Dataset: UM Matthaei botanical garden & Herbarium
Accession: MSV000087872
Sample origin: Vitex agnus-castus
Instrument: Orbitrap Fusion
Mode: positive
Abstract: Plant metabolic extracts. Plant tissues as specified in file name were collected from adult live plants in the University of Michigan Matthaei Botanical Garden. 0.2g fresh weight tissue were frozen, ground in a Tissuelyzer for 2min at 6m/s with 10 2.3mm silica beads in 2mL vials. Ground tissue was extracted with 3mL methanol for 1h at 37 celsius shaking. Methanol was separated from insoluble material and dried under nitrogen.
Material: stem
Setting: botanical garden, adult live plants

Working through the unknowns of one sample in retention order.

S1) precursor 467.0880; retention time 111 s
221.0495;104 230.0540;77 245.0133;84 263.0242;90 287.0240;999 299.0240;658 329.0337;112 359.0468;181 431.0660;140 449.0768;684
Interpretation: Precursor loses H2O to 449.0768, 2 H2O to 431.0660, C6H12O6 to 287.0240. Candidate ion formulas, none certain: C20H21Cl2N4O5+, score 0.09.

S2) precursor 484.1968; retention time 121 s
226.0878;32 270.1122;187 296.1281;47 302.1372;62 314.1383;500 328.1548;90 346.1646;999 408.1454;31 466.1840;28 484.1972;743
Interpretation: Ion formula probably C26H30NO8+.
Peak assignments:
  484.1972: C26H30NO8+ precursor
  346.1646: C19H24NO5+ loss of C7H6O3
  328.1548: C19H22NO4+ loss of C7H8O4
  314.1383: C18H20NO4+ loss of C8H10O4
  296.1281: C18H18NO3+ loss of C8H12O5
  270.1122: C16H16NO3+

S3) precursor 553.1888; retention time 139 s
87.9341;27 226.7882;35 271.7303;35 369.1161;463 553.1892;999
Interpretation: Likely formula C24H34O13 ([M+Na]+, ion C24H34NaO13+). Another ion of the same compound would help confirm this.
Peak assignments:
  553.1892: C24H34NaO13+ precursor
  369.1161: C15H22NaO9+ loss of C9H12O4

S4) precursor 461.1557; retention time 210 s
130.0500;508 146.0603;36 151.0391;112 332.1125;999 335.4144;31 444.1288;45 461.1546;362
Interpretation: Precursor loses C5H7NO3 to 332.1125. Candidate ion formulas, none certain: C22H25N2O9+, score 0.73; C23H29N2O4S2+, score 0.21. Top candidate: [M+H]+ of C22H24N2O9. If C22H25N2O9+: fragment formulas: 444.1288 C22H22NO9+, 332.1125 C17H18NO6+, 151.0391 C8H7O3+, 130.0500 C5H8NO3+.

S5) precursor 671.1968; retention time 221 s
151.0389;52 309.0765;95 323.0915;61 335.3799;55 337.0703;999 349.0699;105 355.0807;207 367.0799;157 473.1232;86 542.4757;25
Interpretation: Ion formula probably C31H36NaO15+. Another ion of the same compound would help confirm this.
Peak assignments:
  473.1232: C25H22NaO8+ loss of C6H14O7
  323.0915: C19H15O5+
  309.0765: C18H13O5+
  151.0389: C8H7O3+

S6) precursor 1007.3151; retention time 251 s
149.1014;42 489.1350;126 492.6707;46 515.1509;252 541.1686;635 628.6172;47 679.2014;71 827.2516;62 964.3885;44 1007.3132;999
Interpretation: The ion is C48H56NaO22+. Another ion of the same compound would help confirm this.

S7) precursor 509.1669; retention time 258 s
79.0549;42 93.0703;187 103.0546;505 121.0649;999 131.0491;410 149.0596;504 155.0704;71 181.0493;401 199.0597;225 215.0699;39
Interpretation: Ion formula probably C24H29O12+.
Peak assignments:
  199.0597: C9H11O5+
  181.0493: C9H9O4+
  155.0704: C8H11O3+
  149.0596: C9H9O2+
  131.0491: C9H7O+
  121.0649: C8H9O+
  103.0546: C8H7+
  93.0703: C7H9+
  79.0549: C6H7+

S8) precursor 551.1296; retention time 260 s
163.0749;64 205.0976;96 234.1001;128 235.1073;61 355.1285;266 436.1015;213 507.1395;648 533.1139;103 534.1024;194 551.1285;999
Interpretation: Precursor loses NH3 to 534.1024, CO2 to 507.1395. Candidate ion formulas, none certain: C27H23N2O11+, score 0.47.

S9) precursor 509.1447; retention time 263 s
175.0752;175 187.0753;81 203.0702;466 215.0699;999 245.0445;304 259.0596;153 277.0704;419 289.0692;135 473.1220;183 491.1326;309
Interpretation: Ion formula probably C27H25O10+.
Peak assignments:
  491.1326: C27H23O9+ loss of H2O
  473.1220: C27H21O8+ loss of 2 H2O
  277.0704: C14H13O6+
  259.0596: C14H11O5+
  245.0445: C13H9O5+
  215.0699: C13H11O3+
  203.0702: C12H11O3+
  187.0753: C12H11O2+
  175.0752: C11H11O2+

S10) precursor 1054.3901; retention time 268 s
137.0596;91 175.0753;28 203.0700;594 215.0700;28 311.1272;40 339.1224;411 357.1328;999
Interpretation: Ion formula probably C52H64NO22+. Another ion of the same compound would help confirm this.
Peak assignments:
  357.1328: C20H21O6+
  339.1224: C20H19O5+
  311.1272: C19H19O4+
  203.0700: C12H11O3+
  137.0596: C8H9O2+

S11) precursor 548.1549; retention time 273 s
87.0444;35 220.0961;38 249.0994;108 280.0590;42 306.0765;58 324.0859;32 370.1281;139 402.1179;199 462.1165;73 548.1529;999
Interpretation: Candidate ion formulas, none certain: C29H26NO10+, score 0.66. If C29H26NO10+: fragments: 462.1165 C25H20NO8+, 402.1179 C20H20NO8+, 370.1281 C20H20NO6+, 324.0859 C18H14NO5+, 306.0765 C18H12NO4+, 220.0961 C12H14NO3+, 87.0444 C4H7O2+.

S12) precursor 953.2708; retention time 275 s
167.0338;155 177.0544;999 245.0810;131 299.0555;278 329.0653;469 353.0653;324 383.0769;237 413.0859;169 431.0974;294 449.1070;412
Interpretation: Ion formula probably C46H49O22+.
Peak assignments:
  449.1070: C21H21O11+
  431.0974: C21H19O10+
  413.0859: C21H17O9+
  383.0769: C20H15O8+
  353.0653: C19H13O7+
  329.0653: C17H13O7+
  299.0555: C16H11O6+
  245.0810: C14H13O4+
  177.0544: C10H9O3+
  167.0338: C8H7O4+

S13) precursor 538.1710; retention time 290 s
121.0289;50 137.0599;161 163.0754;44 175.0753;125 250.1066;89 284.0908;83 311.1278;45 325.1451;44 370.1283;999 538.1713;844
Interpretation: Candidate ion formulas, none certain: C28H28NO10+, score 0.57. If C28H28NO10+: fragment formulas: 370.1283 C20H20NO6+, 325.1451 C20H21O4+, 311.1278 C19H19O4+, 284.0908 C16H14NO4+, 250.1066 C13H16NO4+, 175.0753 C11H11O2+, 163.0754 C10H11O2+, 137.0599 C8H9O2+, 121.0289 C7H5O2+.

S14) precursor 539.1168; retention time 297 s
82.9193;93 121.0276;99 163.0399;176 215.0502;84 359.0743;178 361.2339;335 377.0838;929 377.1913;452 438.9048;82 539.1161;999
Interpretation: [M+Na]+ of C25H24O12; a weak lead is Isochlorogenic acid A, O=C(C=Cc1ccc(O)c(O)c1)OC1CC(O)(C(=O)O)CC(OC(=O)C=Cc2ccc(O)c(O)c2)C1O or something close to it.
Chance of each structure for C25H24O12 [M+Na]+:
  3,4-di-O-caffeoylquinic acid, O=C(C=Cc1ccc(O)c(O)c1)OC1CC(O)(C(=O)O)CC(O)C1OC(=O)C=Cc1ccc(O)c(O)c1 (0.30)
  Cynarin, O=C(C=Cc1ccc(O)c(O)c1)OC1CC(OC(=O)C=Cc2ccc(O)c(O)c2)(C(=O)O)CC(O)C1O (0.09)
  Isochlorogenic acid A, O=C(C=Cc1ccc(O)c(O)c1)OC1CC(O)(C(=O)O)CC(OC(=O)C=Cc2ccc(O)c(O)c2)C1O (0.08)
  O=C(C=Cc1cc(O)cc(O)c1)OC1CC(O)(C(=O)O)CC(OC(=O)C=Cc2ccc(O)c(O)c2)C1O (0.07)
  O=C(C=Cc1ccc(O)c(O)c1)OC1CC(O)(C(=O)O)CC(O)C1OC(=O)C=Cc1cc(O)cc(O)c1 (0.06)
  something else (0.40)
Peak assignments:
  539.1161: C25H24NaO12+ precursor
  377.0838: C16H18NaO9+ loss of C9H6O3
  359.0743: C16H16NaO8+ loss of C9H8O4
  163.0399: C9H7O3+
  121.0276: C7H5O2+

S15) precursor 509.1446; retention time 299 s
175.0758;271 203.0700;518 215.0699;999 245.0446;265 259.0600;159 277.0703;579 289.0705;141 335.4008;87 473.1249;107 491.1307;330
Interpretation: Ion formula probably C27H25O10+.
Peak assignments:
  473.1249: C27H21O8+ loss of 2 H2O
  289.0705: C15H13O6+
  277.0703: C14H13O6+
  259.0600: C14H11O5+
  245.0446: C13H9O5+
  215.0699: C13H11O3+
  203.0700: C12H11O3+
  175.0758: C11H11O2+

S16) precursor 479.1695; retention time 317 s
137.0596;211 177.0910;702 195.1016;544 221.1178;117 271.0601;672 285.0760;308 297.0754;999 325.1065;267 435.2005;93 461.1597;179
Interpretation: Precursor loses H2O to 461.1597. Candidate ion formulas, none certain: C27H27O8+, score 0.87. If C27H27O8+: fragment formulas: 461.1597 C27H25O7+, 325.1065 C19H17O5+, 297.0754 C17H13O5+, 285.0760 C16H13O5+, 271.0601 C15H11O5+, 221.1178 C13H17O3+, 195.1016 C11H15O3+, 177.0910 C11H13O2+, 137.0596 C8H9O2+.

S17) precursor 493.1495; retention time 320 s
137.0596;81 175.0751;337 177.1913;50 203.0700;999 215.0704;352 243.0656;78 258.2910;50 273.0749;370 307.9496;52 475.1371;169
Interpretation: Ion formula probably C27H25O9+. This scan alone may not settle the call.
Peak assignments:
  475.1371: C27H23O8+ loss of H2O
  273.0749: C15H13O5+
  243.0656: C14H11O4+
  215.0704: C13H11O3+
  203.0700: C12H11O3+
  175.0751: C11H11O2+
  137.0596: C8H9O2+

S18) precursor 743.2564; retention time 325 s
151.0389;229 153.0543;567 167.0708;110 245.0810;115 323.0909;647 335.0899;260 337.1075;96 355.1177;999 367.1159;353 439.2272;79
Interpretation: Ion formula probably C37H43O16+.
Peak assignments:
  439.2272: C30H31O3+
  355.1177: C20H19O6+
  337.1075: C20H17O5+
  323.0909: C19H15O5+
  245.0810: C14H13O4+
  167.0708: C9H11O3+
  153.0543: C8H9O3+
  151.0389: C8H7O3+

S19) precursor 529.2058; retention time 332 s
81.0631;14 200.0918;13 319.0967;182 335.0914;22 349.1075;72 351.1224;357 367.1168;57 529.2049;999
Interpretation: Ion formula probably C26H34NaO10+. Another ion of the same compound would help confirm this.
Peak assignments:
  529.2049: C26H34NaO10+ precursor
  367.1168: C19H20NaO6+ loss of C7H14O4
  351.1224: C19H20NaO5+ loss of C7H14O5

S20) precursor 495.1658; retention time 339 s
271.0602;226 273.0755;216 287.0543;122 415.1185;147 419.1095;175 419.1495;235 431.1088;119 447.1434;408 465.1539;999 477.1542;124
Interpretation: Precursor loses H2O to 477.1542, CH2O to 465.1539.

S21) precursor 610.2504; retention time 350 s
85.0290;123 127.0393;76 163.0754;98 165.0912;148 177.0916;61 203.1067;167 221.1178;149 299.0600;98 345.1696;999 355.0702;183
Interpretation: Ion formula probably C29H40NO13+.
Peak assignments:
  345.1696: C20H25O5+
  299.0600: C9H15O11+
  221.1178: C13H17O3+
  203.1067: C13H15O2+
  177.0916: C11H13O2+
  165.0912: C10H13O2+
  163.0754: C10H11O2+
  127.0393: C6H7O3+
  85.0290: C4H5O2+

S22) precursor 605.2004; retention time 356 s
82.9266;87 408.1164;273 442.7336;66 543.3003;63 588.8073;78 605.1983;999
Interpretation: Ion formula probably C31H34NaO11+. This scan alone may not settle the call.

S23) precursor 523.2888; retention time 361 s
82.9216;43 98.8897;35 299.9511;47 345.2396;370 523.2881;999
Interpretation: Ion formula probably C26H44NaO9+.
Peak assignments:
  523.2881: C26H44NaO9+ precursor
  345.2396: C20H34NaO3+ loss of C6H10O6

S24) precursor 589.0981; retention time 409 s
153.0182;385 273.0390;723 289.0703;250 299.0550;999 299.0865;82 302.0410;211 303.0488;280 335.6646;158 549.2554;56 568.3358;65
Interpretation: Likely formula C30H20O13 ([M+H]+, ion C30H21O13+).
Peak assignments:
  303.0488: C15H11O7+
  302.0410: C15H10O7+•
  299.0550: C16H11O6+
  289.0703: C15H13O6+
  273.0390: C14H9O6+
  153.0182: C7H5O4+

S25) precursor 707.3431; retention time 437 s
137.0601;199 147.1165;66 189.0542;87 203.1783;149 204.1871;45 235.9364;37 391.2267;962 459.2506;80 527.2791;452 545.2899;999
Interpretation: Precursor loses C6H10O5 to 545.2899, C6H12O6 to 527.2791. Small ions: 147.1165 C11H15+.

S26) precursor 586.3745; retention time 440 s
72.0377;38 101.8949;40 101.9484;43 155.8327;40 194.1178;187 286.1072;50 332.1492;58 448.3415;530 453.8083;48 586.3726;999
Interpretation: Candidate ion formulas, none certain: C34H52NO7+, score 0.51. Top candidate: [M+H]+ of C34H51NO7. If C34H52NO7+: assigned ions: 448.3415 C27H46NO4+, 332.1492 C18H22NO5+, 286.1072 C16H16NO4+, 194.1178 C11H16NO2+.

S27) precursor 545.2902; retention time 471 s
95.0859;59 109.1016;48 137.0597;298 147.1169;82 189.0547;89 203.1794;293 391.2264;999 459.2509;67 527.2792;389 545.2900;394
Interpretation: Precursor loses H2O to 527.2792. Candidate ion formulas, none certain: C34H41O6+, score 0.65; C27H46O9P+, score 0.16; C26H45N2O8S+, score 0.09. If C34H41O6+: assigned ions: 527.2792 C34H39O5+, 391.2264 C26H31O3+, 203.1794 C15H23+, 189.0547 C11H9O3+, 147.1169 C11H15+, 137.0597 C8H9O2+, 109.1016 C8H13+, 95.0859 C7H11+.
